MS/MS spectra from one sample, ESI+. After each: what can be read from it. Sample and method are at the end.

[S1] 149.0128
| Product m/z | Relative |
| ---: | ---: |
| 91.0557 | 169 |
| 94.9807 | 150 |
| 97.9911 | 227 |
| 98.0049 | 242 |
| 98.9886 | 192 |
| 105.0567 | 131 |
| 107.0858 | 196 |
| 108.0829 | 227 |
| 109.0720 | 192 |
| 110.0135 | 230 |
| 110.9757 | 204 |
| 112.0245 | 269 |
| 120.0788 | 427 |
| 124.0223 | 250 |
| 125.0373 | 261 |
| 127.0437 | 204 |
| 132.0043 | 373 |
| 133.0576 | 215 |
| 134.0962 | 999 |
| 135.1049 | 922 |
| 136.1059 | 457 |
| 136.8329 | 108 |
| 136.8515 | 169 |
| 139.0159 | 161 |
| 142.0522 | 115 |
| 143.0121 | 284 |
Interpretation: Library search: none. Formula: undetermined. Losses from the precursor: 3 H2O to 94.9807. Retention 2.3 min.

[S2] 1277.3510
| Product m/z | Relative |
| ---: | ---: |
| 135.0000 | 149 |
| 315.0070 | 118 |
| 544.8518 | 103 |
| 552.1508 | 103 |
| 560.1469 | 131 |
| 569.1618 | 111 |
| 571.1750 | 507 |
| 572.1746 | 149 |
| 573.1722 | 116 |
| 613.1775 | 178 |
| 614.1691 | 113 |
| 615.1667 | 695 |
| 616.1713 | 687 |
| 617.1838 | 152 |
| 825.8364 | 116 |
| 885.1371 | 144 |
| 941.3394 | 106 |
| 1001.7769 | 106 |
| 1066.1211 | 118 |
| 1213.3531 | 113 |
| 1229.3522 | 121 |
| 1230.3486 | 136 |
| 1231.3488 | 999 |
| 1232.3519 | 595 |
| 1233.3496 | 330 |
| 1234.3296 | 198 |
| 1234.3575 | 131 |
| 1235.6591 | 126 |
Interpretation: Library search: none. Formula: undetermined. Losses from the precursor: HNCO to 1234.3296, CO2 to 1233.3496. Retention 8.3 min.

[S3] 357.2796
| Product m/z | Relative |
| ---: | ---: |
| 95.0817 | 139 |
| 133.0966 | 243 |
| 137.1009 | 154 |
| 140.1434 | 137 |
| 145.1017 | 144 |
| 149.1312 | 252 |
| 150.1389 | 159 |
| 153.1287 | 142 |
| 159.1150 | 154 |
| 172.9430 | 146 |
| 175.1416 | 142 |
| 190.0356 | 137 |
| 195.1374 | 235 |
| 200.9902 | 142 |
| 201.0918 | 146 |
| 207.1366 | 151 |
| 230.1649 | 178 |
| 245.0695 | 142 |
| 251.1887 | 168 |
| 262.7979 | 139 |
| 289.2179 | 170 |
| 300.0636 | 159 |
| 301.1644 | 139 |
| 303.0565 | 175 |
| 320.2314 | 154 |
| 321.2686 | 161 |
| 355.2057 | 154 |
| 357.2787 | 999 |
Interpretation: Tentative composition C24H37O2+. Much of the strong signal is not assigned to this ion. Retention 8.2 min.

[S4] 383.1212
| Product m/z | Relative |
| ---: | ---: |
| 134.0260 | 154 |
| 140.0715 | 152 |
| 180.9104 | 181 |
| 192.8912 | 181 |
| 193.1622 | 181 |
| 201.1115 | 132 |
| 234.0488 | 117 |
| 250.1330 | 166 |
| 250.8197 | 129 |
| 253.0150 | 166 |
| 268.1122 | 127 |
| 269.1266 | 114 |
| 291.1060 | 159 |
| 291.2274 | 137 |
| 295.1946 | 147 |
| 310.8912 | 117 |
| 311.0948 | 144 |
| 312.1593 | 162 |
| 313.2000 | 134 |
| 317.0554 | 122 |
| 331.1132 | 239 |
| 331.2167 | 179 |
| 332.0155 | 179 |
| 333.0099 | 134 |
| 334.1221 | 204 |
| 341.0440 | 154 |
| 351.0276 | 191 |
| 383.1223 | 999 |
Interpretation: Tentative composition C18H20N2NaO6+. This ion alone may not settle the call. Much of the strong signal is not assigned to this ion. Retention 3.8 min.

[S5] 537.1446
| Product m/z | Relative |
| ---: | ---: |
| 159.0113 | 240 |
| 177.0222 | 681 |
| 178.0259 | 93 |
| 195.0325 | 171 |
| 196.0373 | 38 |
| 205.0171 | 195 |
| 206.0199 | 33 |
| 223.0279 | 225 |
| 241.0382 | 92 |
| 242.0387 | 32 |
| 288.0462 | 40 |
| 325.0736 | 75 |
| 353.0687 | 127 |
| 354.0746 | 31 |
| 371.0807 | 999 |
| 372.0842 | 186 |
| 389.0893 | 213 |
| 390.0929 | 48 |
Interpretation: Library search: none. Ranked ion formulas (unconfirmed): C25H29O11S+ (score 0.24, explains 100%). Retention 3.1 min.

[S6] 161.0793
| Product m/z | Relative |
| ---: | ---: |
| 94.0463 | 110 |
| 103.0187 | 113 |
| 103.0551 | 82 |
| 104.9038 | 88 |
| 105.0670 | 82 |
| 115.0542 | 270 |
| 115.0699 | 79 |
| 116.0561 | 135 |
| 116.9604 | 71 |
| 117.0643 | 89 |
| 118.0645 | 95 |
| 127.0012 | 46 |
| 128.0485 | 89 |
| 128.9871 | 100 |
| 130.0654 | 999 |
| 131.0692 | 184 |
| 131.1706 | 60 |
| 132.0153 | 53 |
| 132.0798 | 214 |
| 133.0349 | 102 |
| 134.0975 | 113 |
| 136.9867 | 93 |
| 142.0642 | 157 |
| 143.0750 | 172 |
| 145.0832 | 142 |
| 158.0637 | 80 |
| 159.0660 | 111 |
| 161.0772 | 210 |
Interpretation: Likely formula C10H9NO ([M+H]+, ion C10H10NO+). The selected precursor is its M+1 isotope peak. Retention 0.6 min.

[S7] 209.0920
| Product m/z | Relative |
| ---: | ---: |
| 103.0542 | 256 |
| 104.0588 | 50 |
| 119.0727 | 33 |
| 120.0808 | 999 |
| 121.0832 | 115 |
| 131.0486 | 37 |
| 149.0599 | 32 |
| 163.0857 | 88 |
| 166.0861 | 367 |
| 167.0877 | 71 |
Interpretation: Likely N-carbamoylphenylalanine, NC(=O)NC(Cc1ccccc1)C(=O)O (C10H12N2O3, [M+H]+). Likely class: Carboxylic acids and derivatives. Retention 3.0 min.
Possible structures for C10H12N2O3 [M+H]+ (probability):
  N-carbamoylphenylalanine, NC(=O)NC(Cc1ccccc1)C(=O)O, p=72%
  not listed, p=28%
Peak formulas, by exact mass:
  103.0542 C8H7+
  120.0808 C8H10N+ phenylalanine immonium
  163.0857 C9H11N2O+ loss of CH2O2
  166.0861 C9H12NO2+ loss of HNCO

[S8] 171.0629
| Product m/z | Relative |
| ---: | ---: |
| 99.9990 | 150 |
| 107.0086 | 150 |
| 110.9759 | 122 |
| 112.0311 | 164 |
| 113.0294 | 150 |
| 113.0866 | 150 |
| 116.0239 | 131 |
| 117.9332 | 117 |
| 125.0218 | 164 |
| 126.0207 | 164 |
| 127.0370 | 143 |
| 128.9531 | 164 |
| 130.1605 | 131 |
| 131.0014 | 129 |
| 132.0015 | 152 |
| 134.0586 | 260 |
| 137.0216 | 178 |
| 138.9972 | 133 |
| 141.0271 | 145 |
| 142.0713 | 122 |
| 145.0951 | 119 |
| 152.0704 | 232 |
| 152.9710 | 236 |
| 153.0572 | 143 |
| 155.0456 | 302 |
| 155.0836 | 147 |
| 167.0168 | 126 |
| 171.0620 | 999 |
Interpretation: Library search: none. Formula: undetermined. Retention 0.3 min.

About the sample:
Species: Lactobacillus fermentum
Acquired on: maXis
Material: biofilm extract
Dataset: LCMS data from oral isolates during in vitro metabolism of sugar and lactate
